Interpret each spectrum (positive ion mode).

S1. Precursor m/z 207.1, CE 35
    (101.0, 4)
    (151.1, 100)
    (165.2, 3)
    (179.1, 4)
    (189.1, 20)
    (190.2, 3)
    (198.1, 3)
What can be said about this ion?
Composition C11H15N2O2+; not identified further. This ion alone may not settle the call. Elutes at 14.5 min.

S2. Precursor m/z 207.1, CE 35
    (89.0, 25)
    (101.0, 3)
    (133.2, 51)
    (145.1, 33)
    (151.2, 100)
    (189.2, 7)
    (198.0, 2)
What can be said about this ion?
Ion formula probably C11H15N2O2+. This ion alone may not settle the call. Elutes at 14.2 min.

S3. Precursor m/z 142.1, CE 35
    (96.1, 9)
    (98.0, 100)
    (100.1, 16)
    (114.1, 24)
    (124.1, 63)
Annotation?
Ion formula probably C6H12N3O+. A better scan would help confirm this. Elutes at 14.5 min.

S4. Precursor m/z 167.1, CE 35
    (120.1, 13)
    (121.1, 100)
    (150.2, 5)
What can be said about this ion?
Ion formula probably C9H12NO2+. The selected precursor is its M+1 isotope peak. Elutes at 14.2 min.

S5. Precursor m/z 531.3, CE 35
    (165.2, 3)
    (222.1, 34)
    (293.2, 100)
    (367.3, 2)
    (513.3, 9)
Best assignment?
Tentatively Kukoamine A, O=C(CCc1ccc(O)c(O)c1)NCCCNCCCCNCCCNC(=O)CCc1ccc(O)c(O)c1 (C28H42N4O6, [M+H]+). Elutes at 14.5 min.
Ranked candidates for C28H42N4O6 [M+H]+: Kukoamine A, O=C(CCc1ccc(O)c(O)c1)NCCCNCCCCNCCCNC(=O)CCc1ccc(O)c(O)c1 (0.56) | something else (0.44)

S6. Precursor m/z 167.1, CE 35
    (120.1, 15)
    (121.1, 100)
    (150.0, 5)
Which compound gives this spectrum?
Ion formula probably C9H12NO2+. The selected precursor is its M+1 isotope peak. Elutes at 14.3 min.

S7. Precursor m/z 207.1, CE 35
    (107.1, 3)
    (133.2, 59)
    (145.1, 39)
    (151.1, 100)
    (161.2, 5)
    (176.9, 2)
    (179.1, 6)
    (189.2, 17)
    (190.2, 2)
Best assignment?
Composition C11H15N2O2+; not identified further. This ion alone may not settle the call. Elutes at 14.4 min.

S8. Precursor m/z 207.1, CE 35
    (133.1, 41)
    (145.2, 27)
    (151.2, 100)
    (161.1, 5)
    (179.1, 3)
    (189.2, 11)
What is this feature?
Ion formula probably C11H15N2O2+. This ion alone may not settle the call. Elutes at 14.3 min.

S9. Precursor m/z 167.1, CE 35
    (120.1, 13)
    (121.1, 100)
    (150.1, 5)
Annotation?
Composition C9H12NO2+; not identified further. The selected precursor is its M+1 isotope peak. Elutes at 14.3 min.

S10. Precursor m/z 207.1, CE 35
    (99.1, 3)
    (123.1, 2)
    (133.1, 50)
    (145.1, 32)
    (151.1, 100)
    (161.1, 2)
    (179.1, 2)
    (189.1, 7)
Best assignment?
Ion formula probably C11H15N2O2+. This ion alone may not settle the call. Elutes at 14.3 min.

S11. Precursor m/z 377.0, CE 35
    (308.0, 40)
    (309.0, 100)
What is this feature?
Likely inorganic or metal-containing ion. A better scan would help confirm this. Elutes at 14.1 min.

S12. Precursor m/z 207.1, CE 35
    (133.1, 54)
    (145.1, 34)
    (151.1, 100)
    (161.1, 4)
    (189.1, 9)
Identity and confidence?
Tentatively Phenylalanine, NC(Cc1ccccc1)C(=O)O (C9H11NO2, [M+CH3CN+H]+). This ion alone may not settle the call. Elutes at 14.1 min.

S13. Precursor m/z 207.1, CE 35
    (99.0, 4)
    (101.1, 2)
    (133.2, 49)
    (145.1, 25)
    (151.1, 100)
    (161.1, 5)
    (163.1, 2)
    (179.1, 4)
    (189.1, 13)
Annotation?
Ion formula probably C11H15N2O2+. This ion alone may not settle the call. Elutes at 14.3 min.

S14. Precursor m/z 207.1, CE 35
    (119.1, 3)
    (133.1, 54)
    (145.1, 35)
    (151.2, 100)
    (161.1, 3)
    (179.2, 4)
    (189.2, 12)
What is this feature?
Ion formula probably C11H15N2O2+. This ion alone may not settle the call. Elutes at 14.2 min.

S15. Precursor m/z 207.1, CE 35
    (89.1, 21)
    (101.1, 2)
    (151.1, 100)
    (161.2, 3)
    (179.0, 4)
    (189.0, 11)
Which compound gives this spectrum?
Ion formula probably C11H15N2O2+. This ion alone may not settle the call. Elutes at 14.2 min.

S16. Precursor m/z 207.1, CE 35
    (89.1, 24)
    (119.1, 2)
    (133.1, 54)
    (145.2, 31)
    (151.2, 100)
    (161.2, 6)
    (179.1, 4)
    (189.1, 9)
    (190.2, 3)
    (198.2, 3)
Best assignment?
Composition C11H15N2O2+; not identified further. This ion alone may not settle the call. Elutes at 14.2 min.

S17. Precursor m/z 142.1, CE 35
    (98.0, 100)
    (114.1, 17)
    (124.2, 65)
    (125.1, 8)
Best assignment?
Ion formula probably C6H12N3O+. A better scan would help confirm this. Elutes at 14.6 min.

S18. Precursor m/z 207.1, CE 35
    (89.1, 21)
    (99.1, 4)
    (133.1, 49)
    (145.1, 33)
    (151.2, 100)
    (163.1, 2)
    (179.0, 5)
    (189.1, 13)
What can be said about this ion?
Ion formula probably C11H15N2O2+. This ion alone may not settle the call. Elutes at 14.4 min.

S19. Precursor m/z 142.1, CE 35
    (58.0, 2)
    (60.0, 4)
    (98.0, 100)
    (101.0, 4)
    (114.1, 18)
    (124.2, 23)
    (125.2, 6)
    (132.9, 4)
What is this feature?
Ion formula probably C6H12N3O+. A better scan would help confirm this. Elutes at 14.1 min.

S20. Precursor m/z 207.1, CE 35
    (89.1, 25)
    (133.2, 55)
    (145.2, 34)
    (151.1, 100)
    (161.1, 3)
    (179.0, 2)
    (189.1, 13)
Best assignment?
Ion formula probably C11H15N2O2+. This ion alone may not settle the call. Elutes at 14.1 min.

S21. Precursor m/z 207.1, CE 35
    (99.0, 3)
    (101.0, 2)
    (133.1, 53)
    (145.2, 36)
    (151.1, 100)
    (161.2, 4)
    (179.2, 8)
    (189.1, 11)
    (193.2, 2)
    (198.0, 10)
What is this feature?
Ion formula probably C11H15N2O2+. This ion alone may not settle the call. Elutes at 14.4 min.

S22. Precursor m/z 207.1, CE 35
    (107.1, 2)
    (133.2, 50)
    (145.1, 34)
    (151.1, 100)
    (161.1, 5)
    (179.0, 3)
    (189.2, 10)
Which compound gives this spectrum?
Composition C11H15N2O2+; not identified further. This ion alone may not settle the call. Elutes at 14.4 min.

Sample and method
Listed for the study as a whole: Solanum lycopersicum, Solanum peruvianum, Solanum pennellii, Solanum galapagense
Instrument: LTQ-FT (Thermo Fisher Scientific)
This injection: tissue: fruit; cultivar: Micro-Tom; organism: Solanum lycopersicum
Project: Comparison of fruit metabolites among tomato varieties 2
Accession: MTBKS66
